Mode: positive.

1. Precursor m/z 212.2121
212.2122 (999) precursor
141.1387 (860) C8H17N2+
126.1278 (524) C8H16N+
167.1545 (501) C10H19N2+
96.0808 (345) C6H10N+
98.0966 (191) C6H12N+
100.1121 (175) C6H14N+
112.0995 (115)
124.1121 (73) C8H14N+
97.0762 (61) C5H9N2+
89.0597 (44)
139.1231 (43) C8H15N2+
195.1022 (42)
82.0266 (42)
-> Likely formula C12H25N3 ([M+H]+, ion C12H26N3+). RT = 0.6 min

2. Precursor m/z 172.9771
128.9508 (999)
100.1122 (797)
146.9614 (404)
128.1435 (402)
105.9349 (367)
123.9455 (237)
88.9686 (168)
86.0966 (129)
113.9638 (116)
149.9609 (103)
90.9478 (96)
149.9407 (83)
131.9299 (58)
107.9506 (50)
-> Likely inorganic or metal-containing ion. RT = 0.7 min

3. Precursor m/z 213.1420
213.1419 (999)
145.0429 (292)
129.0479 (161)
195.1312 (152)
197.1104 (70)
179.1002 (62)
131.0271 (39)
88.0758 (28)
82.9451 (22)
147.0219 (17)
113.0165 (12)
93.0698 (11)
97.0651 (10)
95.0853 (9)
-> Neutral losses: H2O to 195.1312. No formula scored well. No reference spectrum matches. RT = 5.4 min

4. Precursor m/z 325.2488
273.1850 (999)
290.2118 (766) C18H28NO2+
255.1746 (664)
272.2013 (551) C18H26NO+
325.2496 (459) precursor
237.1642 (323)
147.1172 (283) C11H15+
133.1012 (258) C10H13+
171.1170 (241) C13H15+
145.1013 (233) C11H13+
121.1013 (215) C9H13+
135.1171 (208) C10H15+
175.1117 (208) C12H15O+
227.1797 (204) C17H23+
-> Tentative composition C18H33N2O3+. This spectrum alone may not be enough to confirm it. RT = 6.8 min

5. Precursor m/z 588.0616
124.9999 (999)
169.0262 (642)
245.0342 (197)
495.0266 (103)
267.0031 (93)
419.0193 (92)
343.0120 (83)
571.0368 (72) C16H33Cl4O9P2+
98.9844 (53)
201.0078 (50)
321.0431 (48)
-> Tentative composition C16H36Cl4NO9P2+. RT = 9.5 min.
Structure candidates for C16H32Cl4O9P2 [M+NH4]+, most likely first: 18% CC(Cl)COP(=O)(OCCOCCOP(=O)(OCC(C)Cl)OCC(C)Cl)OCC(C)Cl; 13% CC(CCl)OP(=O)(OCCOCCOP(=O)(OC(C)CCl)OC(C)CCl)OC(C)CCl; 69% something else

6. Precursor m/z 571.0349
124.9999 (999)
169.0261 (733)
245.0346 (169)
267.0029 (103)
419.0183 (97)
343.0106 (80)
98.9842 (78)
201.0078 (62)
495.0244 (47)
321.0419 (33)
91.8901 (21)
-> Likely formula C16H32Cl4O9P2 ([M+H]+, ion C16H33Cl4O9P2+). Likely class: Organic phosphoric acids and derivatives. RT = 9.5 min.
Structure candidates for C16H32Cl4O9P2 [M+H]+, most likely first: 22% CC(Cl)COP(=O)(OCCOCCOP(=O)(OCC(C)Cl)OCC(C)Cl)OCC(C)Cl; 19% CC(CCl)OP(=O)(OCCOCCOP(=O)(OC(C)CCl)OC(C)CCl)OC(C)CCl; 4% O=P(OCCCCl)(OCCCCl)OCCOCCOP(=O)(OCCCCl)OCCCCl; 55% something else

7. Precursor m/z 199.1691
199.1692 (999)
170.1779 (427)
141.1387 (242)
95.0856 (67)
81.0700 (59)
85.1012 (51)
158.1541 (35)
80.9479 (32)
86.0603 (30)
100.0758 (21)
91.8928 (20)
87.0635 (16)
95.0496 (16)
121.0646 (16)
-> Tentative composition C12H23O2+. RT = 9.6 min

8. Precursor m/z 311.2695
311.2696 (999) precursor
221.2266 (738) C16H29+
281.2588 (490) C17H33N2O+
109.1013 (390) C8H13+
123.1170 (329) C9H15+
95.0857 (253) C7H11+
197.1651 (251) C11H21N2O+
81.0701 (184) C6H9+
137.1325 (182) C10H17+
184.8893 (143)
209.1178 (110)
238.2530 (86) C16H32N+
165.1640 (81) C12H21+
90.9767 (75)
-> Tentative composition C18H35N2O2+. RT = 9.6 min

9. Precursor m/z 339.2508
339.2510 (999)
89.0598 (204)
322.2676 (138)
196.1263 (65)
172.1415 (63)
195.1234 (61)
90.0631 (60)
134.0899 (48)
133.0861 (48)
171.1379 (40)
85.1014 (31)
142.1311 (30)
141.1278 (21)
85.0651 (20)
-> Low-mass fragments fit 171.1379 C10H19O2+, 141.1278 C9H17O+, 133.0861 C6H13O3+, 89.0598 C4H9O2+, 85.1014 C6H13+, 85.0651 C5H9O+. No formula scored well. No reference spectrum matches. RT = 9.9 min

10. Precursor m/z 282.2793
282.2797 (999) precursor
97.1012 (491) C7H13+
247.2428 (432) C18H31+
83.0858 (379) C6H11+
135.1168 (329) C10H15+
95.0855 (321) C7H11+
81.0700 (257) C6H9+
111.1170 (208) C8H15+
149.1329 (202) C11H17+
109.1012 (201) C8H13+
121.1013 (199) C9H13+
265.2532 (198) C18H33O+
100.0756 (175) C5H10NO+
93.0699 (155) C7H9+
-> A weak lead: FA 18:1 amide, C18H35NO, [M+H]+. RT = 10.1 min

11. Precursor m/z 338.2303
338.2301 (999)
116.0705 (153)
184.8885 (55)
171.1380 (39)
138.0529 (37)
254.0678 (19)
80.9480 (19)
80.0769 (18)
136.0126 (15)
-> Low-mass fragments fit 171.1380 C10H19O2+, 116.0705 C5H10NO2+. No formula scored well. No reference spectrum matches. RT = 10.2 min

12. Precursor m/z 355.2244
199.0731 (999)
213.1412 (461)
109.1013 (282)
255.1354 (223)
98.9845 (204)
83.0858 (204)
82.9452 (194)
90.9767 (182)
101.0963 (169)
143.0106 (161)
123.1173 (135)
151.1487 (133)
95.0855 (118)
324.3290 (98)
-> Tentative composition C23H31O3+. Much of the strong signal is not assigned to this ion. RT = 10.3 min

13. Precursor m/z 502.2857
103.0391 (999) C4H7O3+
155.1432 (859) C10H19O+
185.1537 (708) C11H21O2+
123.1169 (307) C9H15+
173.1537 (192) C10H21O2+
215.1646 (189) C12H23O3+
203.1644 (103) C11H23O3+
99.0806 (89) C6H11O+
81.0701 (74) C6H9+
83.0857 (72) C6H11+
183.1380 (54) C11H19O2+
153.1276 (40) C10H17O+
125.1325 (29)
89.0600 (27)
-> Likely formula C21H40O12 ([M+NH4]+, ion C21H44NO12+). RT = 10.3 min

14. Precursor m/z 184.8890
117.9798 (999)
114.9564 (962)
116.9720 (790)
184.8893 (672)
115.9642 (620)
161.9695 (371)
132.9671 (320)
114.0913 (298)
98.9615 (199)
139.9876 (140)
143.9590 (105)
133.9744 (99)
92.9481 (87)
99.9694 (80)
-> Likely inorganic or metal-containing ion. RT = 10.4 min

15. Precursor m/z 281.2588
281.2591 (999) precursor
238.2530 (334) C16H32N+
109.1013 (127) C8H13+
95.0856 (114) C7H11+
123.1171 (96) C9H15+
221.2269 (94) C16H29+
81.0702 (81) C6H9+
168.1743 (75) C11H22N+
150.0260 (66)
211.1803 (51) C12H23N2O+
151.0286 (50)
182.1901 (40) C12H24N+
137.1326 (36) C10H17+
113.0710 (36) C5H9N2O+
-> Likely formula C17H32N2O ([M+H]+, ion C17H33N2O+). RT = 10.5 min

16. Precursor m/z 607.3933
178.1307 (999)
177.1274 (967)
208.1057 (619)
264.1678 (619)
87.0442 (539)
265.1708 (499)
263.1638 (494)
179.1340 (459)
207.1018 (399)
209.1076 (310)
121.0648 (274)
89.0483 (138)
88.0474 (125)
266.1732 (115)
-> Low-mass fragments fit 121.0648 C8H9O+, 87.0442 C4H7O2+. No formula scored well. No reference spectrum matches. RT = 10.6 min

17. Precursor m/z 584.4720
89.0598 (999) C4H9O2+
133.0859 (603) C6H13O3+
371.2278 (193) C16H35O9+
177.1123 (129) C8H17O4+
87.0443 (47) C4H7O2+
283.1754 (37)
91.8918 (24)
327.2006 (20)
-> [M+NH4]+ of C30H62O9; a weak lead is CCCCCCCCCCCCCCOCCOCCOCCOCCOCCOCCOCCOCCO or something close to it. RT = 11.1 min.
Structure candidates for C30H62O9 [M+NH4]+, most likely first: 60% CCCCCCCCCCCCCCOCCOCCOCCOCCOCCOCCOCCOCCO; 40% something else

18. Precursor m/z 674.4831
227.1279 (999) C12H19O4+
213.1123 (879) C11H17O4+
383.2065 (821)
401.2166 (589) C20H33O8+
483.3698 (463) C28H51O6+
469.3539 (418) C27H49O6+
639.4467 (321) C36H63O9+
83.0857 (300) C6H11+
125.0960 (266) C8H13O+
189.1124 (256) C9H17O4+
97.1013 (215) C7H13+
175.0965 (197) C8H15O4+
157.0863 (157) C8H13O3+
111.0803 (155) C7H11O+
-> Tentative composition C36H68NO10+. RT = 11.4 min

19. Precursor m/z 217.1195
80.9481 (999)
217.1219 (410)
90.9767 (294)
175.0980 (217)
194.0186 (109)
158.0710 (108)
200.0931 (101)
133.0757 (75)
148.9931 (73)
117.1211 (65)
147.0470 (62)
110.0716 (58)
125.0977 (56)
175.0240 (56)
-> Tentative composition C10H13N6+. This spectrum alone may not be enough to confirm it. Much of the strong signal is not assigned to this ion. RT = 12.7 min

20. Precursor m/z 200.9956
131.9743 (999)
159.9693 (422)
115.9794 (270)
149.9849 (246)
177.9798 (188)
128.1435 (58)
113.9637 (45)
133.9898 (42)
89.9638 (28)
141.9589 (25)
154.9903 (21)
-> Likely inorganic or metal-containing ion. RT = 13.1 min

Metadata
MS platform: Q Exactive
Run type: blank
Method: Q Exactive LC-MS
Title: 220420 PlumesBlooms EnvMetabOrbi
